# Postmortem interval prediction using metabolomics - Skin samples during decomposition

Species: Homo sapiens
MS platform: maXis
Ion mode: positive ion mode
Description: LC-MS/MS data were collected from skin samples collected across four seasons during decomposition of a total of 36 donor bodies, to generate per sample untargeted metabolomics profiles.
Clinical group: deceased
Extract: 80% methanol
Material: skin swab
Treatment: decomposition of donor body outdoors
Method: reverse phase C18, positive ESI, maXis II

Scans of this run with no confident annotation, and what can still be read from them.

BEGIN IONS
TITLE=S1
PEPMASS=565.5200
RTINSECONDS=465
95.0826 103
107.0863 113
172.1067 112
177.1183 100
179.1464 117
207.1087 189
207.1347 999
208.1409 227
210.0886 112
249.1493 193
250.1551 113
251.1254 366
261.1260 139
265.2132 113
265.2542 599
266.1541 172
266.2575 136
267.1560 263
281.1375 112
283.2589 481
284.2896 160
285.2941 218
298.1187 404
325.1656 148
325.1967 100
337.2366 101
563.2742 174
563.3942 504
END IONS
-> Ion formula C36H69O4+; adduct and structure open. This scan alone may not settle the call. Some main peaks are unassigned, so the spectrum may be mixed.

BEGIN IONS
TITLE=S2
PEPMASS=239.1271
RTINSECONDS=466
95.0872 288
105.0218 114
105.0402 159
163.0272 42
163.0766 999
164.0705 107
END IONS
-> C13H19O4+; most likely C13H18O4 as [M+H]+. No structure assigned. This scan alone may not settle the call.
Peak formulas, by exact mass: m/z 163.0766 C10H11O2+; m/z 95.0872 C7H11+

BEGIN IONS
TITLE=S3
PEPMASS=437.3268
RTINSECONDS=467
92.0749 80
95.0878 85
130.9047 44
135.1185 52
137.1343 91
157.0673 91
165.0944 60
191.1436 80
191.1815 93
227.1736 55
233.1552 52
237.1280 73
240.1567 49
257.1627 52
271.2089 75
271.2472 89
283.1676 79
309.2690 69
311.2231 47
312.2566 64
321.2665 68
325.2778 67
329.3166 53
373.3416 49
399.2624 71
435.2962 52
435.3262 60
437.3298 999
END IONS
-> By mass alone: 137.1343 C10H17+, 135.1185 C10H15+.

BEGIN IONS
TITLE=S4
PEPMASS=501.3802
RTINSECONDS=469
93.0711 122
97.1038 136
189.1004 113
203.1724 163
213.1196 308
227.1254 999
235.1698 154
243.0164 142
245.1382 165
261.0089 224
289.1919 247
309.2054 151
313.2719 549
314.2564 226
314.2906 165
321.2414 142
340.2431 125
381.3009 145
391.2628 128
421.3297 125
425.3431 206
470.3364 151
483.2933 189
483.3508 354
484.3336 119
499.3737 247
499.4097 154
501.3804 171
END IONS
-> Ion formula probably C28H53O7+. This scan alone may not settle the call.

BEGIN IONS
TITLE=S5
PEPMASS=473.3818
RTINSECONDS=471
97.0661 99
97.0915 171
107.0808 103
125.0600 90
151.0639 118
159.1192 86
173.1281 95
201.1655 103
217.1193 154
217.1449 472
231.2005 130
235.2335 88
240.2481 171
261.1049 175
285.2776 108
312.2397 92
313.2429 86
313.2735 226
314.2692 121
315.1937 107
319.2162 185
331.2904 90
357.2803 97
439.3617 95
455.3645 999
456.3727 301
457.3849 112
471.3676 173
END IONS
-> Ion formula C27H53O6+; adduct and structure open. This scan alone may not settle the call.

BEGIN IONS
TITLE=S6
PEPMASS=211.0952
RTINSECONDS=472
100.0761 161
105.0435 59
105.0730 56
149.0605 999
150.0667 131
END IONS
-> C11H15O4+; most likely C11H14O4 as [M+H]+. No structure assigned.
Peak formulas, by exact mass: m/z 149.0605 C9H9O2+

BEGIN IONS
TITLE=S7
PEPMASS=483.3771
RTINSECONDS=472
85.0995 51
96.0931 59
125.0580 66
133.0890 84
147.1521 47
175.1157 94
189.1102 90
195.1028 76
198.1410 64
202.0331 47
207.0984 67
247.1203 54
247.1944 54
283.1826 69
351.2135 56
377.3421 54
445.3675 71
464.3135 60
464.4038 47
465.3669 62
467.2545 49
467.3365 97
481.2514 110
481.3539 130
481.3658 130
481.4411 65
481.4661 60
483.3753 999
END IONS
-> Ion formula probably C30H52NaO3+. This ion alone may not settle the call.

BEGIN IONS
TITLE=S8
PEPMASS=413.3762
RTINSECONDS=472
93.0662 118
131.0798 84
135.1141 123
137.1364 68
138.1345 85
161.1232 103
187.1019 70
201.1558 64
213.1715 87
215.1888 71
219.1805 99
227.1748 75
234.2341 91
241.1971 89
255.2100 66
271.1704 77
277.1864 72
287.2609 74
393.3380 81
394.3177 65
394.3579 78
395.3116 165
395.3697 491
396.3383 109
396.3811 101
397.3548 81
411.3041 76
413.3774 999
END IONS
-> Ion formula probably C29H49O+.

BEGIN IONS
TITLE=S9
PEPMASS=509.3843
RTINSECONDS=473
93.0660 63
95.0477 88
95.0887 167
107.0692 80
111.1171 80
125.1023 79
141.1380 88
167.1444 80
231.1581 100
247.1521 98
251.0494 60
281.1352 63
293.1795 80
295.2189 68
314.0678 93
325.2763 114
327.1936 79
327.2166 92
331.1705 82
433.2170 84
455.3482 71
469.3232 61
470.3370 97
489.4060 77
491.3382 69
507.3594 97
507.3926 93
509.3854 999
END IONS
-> Ion formula probably C30H53O6+. This scan alone may not settle the call.

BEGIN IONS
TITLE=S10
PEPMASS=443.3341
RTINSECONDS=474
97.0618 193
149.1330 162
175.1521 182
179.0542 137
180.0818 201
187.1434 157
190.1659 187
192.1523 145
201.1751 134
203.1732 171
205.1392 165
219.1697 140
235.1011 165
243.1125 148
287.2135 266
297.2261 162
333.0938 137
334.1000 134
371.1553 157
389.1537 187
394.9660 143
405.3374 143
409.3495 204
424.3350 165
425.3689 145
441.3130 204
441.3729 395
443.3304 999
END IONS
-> Precursor loses H2S to 409.3495. By mass alone: 149.1330 C11H17+.

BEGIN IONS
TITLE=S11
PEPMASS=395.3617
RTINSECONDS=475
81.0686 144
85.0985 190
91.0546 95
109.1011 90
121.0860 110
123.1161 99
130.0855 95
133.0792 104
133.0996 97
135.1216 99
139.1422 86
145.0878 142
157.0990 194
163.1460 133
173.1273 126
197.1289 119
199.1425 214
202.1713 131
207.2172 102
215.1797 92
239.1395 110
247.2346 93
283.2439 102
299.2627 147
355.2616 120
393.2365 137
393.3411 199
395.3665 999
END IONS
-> Ion formula probably C29H47+. This scan alone may not settle the call. Some main peaks are unassigned, so the spectrum may be mixed.

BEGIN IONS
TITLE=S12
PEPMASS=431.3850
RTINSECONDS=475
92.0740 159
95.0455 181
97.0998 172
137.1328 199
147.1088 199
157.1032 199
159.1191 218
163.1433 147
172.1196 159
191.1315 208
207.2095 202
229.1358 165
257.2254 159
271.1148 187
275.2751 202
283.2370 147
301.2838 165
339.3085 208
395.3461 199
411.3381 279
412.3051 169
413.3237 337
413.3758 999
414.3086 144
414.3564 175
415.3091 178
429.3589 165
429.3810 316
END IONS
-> Ion formula C29H51O2+; adduct and structure open. This scan alone may not settle the call. Some main peaks are unassigned, so the spectrum may be mixed.

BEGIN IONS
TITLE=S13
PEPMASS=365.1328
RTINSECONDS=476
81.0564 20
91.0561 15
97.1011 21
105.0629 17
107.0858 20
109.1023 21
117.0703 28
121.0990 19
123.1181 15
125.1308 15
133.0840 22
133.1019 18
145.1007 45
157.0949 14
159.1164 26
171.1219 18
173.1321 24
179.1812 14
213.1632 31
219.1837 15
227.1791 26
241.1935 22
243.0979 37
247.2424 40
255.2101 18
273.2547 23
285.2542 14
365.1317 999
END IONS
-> Ion formula C20H22NaO5+; adduct and structure open. This ion alone may not settle the call.

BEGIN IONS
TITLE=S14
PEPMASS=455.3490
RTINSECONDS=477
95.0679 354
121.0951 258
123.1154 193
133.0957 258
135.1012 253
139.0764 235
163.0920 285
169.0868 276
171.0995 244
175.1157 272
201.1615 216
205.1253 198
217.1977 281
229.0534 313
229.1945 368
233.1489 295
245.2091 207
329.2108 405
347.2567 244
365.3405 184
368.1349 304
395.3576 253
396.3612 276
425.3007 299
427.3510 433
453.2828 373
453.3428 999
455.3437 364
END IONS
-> Ion formula probably C30H47O3+. This scan alone may not settle the call. Some main peaks are unassigned, so the spectrum may be mixed.

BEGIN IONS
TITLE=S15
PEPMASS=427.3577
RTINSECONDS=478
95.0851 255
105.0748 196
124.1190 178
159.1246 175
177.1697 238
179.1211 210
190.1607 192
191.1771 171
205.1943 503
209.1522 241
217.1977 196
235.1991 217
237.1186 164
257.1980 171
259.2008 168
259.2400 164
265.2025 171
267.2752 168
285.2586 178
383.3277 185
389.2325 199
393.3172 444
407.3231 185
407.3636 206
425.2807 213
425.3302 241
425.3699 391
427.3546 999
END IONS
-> Ion formula probably C29H47O2+. This scan alone may not settle the call. Some main peaks are unassigned, so the spectrum may be mixed.

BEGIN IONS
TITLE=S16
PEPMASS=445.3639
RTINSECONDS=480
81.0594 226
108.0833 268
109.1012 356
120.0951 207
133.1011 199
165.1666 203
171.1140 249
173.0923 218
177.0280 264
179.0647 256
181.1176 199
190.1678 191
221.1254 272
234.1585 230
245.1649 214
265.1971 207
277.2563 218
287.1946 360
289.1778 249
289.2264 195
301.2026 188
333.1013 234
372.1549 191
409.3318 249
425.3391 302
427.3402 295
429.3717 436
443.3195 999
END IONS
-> Ion formula probably C29H49O3+. This scan alone may not settle the call. Some main peaks are unassigned, so the spectrum may be mixed.

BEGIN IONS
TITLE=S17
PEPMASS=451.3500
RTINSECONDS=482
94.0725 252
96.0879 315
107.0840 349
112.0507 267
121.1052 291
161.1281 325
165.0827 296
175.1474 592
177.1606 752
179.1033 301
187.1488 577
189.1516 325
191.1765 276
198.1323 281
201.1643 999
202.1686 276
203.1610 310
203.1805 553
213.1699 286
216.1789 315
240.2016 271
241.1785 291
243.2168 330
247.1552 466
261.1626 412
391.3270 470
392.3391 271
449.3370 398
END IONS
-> Precursor loses C2H4O2 to 391.3270.

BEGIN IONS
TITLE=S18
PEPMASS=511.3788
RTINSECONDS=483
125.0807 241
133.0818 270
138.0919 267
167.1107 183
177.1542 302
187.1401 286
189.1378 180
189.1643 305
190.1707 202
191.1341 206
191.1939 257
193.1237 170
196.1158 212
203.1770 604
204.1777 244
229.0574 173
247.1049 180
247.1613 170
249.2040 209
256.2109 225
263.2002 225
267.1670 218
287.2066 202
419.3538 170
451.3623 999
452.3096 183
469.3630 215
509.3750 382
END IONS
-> Ion formula probably C33H51O4+. This scan alone may not settle the call. Some main peaks are unassigned, so the spectrum may be mixed.

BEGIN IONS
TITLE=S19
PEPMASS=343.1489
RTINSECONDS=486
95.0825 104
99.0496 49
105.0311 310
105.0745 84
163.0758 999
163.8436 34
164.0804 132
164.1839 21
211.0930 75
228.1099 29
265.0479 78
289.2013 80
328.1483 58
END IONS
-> Tentatively Di(propylene glycol) dibenzoate, CC(COCC(C)OC(=O)c1ccccc1)OC(=O)c1ccccc1 (C20H22O5, [M+H]+). This scan alone may not settle the call.
Candidates for C20H22O5 [M+H]+, with the chance of each: Di(propylene glycol) dibenzoate, CC(COCC(C)OC(=O)c1ccccc1)OC(=O)c1ccccc1: 52%; 3-(3-benzoyloxypropoxy)propyl benzoate, O=C(OCCCOCCCOC(=O)c1ccccc1)c1ccccc1: 8%; 2-(2-benzoyloxypropoxy)propyl benzoate, CC(COC(=O)c1ccccc1)OCC(C)OC(=O)c1ccccc1: 8%; 3-(2-benzoyloxypropoxy)propyl benzoate, CC(COCCCOC(=O)c1ccccc1)OC(=O)c1ccccc1: 3%; none of these: 29%
Peak formulas, by exact mass: m/z 163.0758 C10H11O2+
